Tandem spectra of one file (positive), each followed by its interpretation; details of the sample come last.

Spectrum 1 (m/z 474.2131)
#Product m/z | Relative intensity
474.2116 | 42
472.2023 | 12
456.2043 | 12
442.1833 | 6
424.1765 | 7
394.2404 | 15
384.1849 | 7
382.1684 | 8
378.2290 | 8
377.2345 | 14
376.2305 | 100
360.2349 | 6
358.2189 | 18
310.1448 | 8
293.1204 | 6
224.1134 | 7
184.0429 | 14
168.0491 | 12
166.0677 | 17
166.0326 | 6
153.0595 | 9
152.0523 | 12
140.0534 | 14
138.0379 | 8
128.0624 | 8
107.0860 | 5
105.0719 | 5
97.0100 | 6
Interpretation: Fragments with one fitting formula: 107.0860 C8H11+. Candidate ion formulas, none certain: C22H36NO8S+ 0.24. Elutes at 2.8 min.

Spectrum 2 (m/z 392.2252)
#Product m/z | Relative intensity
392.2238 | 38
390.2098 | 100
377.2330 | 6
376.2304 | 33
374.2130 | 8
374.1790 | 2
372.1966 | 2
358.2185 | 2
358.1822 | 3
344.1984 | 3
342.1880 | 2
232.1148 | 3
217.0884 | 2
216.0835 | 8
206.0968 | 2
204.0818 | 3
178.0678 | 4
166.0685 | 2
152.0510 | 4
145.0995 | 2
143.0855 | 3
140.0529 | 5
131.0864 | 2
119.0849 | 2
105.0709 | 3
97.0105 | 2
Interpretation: Tentative composition C22H34NO3S+. Elutes at 2.8 min.

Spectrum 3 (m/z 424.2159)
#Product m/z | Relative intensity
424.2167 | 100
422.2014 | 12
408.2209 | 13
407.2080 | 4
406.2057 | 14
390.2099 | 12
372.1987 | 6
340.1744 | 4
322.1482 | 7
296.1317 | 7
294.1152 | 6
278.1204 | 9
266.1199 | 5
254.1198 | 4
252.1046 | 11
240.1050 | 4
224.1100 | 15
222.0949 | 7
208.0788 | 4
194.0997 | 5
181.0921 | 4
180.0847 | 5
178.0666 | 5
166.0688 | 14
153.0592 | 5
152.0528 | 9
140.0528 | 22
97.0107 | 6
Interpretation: Mass differences fit H2O to 406.2057. Candidate ion formulas, none certain: C22H34NO5S+ 0.84. The first would be C22H33NO5S as [M+H]+. If C22H34NO5S+: peaks explained: 406.2057 C22H32NO4S+, 340.1744 C21H26NOS+, 322.1482 C17H24NO3S+, 296.1317 C15H22NO3S+, 294.1152 C15H20NO3S+, 278.1204 C15H20NO2S+, 266.1199 C14H20NO2S+, 254.1198 C13H20NO2S+, 252.1046 C13H18NO2S+, 240.1050 C12H18NO2S+, 224.1100 C12H18NOS+, 222.0949 C12H16NOS+, 208.0788 C11H14NOS+, 194.0997 C11H16NS+, 180.0847 C10H14NS+, 140.0528 C7H10NS+, 97.0107 C5H5S+. Elutes at 2.9 min.

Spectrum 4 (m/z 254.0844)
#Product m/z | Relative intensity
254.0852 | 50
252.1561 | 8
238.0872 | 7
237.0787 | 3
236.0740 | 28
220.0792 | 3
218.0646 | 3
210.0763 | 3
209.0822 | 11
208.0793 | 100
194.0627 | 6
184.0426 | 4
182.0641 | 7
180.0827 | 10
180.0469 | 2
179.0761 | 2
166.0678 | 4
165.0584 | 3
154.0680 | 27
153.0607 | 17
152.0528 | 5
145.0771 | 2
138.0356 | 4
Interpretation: C12H16NO3S+; most likely C12H15NO3S as [M+H]+. No structure assigned. Elutes at 2.9 min.
Assigned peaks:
m/z 154.0680 C8H12NS+
m/z 182.0641 C9H12NOS+ loss of C3H4O2
m/z 194.0627 C10H12NOS+ loss of C2H4O2
m/z 208.0793 C11H14NOS+ loss of CH2O2
m/z 236.0740 C12H14NO2S+ loss of H2O
m/z 254.0852 C12H16NO3S+ precursor

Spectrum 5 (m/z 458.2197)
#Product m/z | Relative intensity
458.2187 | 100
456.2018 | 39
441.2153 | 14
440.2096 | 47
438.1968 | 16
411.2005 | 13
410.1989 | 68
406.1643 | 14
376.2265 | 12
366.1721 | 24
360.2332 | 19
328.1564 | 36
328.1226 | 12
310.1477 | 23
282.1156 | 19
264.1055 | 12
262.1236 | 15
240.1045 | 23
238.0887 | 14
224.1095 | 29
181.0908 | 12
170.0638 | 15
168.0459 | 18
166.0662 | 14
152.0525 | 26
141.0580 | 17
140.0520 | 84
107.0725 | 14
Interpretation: Mass differences fit H2O to 440.2096. Candidate ion formulas, none certain: C22H36NO7S+ 0.51. If C22H36NO7S+: assigned ions: 440.2096 C22H34NO6S+, 410.1989 C21H32NO5S+, 366.1721 C19H28NO4S+, 328.1226 C15H22NO5S+, 310.1477 C16H24NO3S+, 282.1156 C14H20NO3S+, 264.1055 C14H18NO2S+, 240.1045 C12H18NO2S+, 238.0887 C12H16NO2S+, 224.1095 C12H18NOS+, 170.0638 C8H12NOS+, 140.0520 C7H10NS+. Elutes at 2.8 min.

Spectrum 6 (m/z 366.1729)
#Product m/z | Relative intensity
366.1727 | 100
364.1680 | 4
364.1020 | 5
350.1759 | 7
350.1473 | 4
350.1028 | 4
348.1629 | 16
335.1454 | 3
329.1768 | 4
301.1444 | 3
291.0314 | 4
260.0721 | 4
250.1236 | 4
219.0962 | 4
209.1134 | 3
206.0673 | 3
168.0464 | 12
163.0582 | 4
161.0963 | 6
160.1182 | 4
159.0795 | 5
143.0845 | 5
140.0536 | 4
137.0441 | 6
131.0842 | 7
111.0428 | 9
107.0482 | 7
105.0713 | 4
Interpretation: Mass differences fit H2O to 348.1629. Elutes at 2.8 min.

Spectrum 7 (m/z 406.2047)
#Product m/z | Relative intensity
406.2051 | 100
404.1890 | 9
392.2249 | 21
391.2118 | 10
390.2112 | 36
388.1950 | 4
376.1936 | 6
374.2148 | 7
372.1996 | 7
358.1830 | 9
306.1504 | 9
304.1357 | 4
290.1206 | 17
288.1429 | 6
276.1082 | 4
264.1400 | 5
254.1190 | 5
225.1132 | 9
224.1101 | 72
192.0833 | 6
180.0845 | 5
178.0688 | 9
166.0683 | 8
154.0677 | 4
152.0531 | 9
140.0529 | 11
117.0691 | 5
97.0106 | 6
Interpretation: Candidate ion formulas, none certain: C22H32NO4S+ 0.70. The first would be C22H31NO4S as [M+H]+. If C22H32NO4S+: peaks explained: 388.1950 C22H30NO3S+, 376.1936 C21H30NO3S+, 358.1830 C21H28NO2S+, 304.1357 C17H22NO2S+, 290.1206 C16H20NO2S+, 288.1429 C17H22NOS+, 264.1400 C15H22NOS+, 254.1190 C16H16NO2+, 224.1101 C12H18NOS+, 192.0833 C11H14NS+, 180.0845 C10H14NS+, 178.0688 C10H12NS+, 154.0677 C8H12NS+, 140.0529 C7H10NS+, 117.0691 C9H9+, 97.0106 C5H5S+. Elutes at 2.8 min.

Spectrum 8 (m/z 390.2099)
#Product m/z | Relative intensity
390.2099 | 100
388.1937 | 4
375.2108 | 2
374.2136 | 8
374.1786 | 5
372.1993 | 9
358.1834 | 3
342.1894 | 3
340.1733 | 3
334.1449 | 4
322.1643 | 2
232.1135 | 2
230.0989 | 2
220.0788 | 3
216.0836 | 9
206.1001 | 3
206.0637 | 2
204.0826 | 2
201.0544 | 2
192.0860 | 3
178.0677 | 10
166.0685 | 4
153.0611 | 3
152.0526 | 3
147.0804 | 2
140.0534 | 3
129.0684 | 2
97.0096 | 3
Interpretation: Mass differences fit H2O to 372.1993, CH4O to 358.1834, C4H8 to 334.1449. Candidate ion formulas, none certain: C22H32NO3S+ 0.85. If C22H32NO3S+: peaks explained: 374.1786 C21H28NO3S+, 372.1993 C22H30NO2S+, 358.1834 C21H28NO2S+, 342.1894 C21H28NOS+, 340.1733 C21H26NOS+, 334.1449 C18H24NO3S+, 322.1643 C21H24NS+, 230.0989 C14H16NS+, 220.0788 C12H14NOS+, 216.0836 C13H14NS+, 206.1001 C12H16NS+, 206.0637 C11H12NOS+, 204.0826 C12H14NS+, 201.0544 C12H9O3+, 178.0677 C10H12NS+, 147.0804 C10H11O+, 140.0534 C7H10NS+, 97.0096 C5H5S+. Elutes at 2.8 min.

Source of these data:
Source: Cyanobacteria
MS platform: maXis
Project: Cyanobacteria Plate 32 33 34
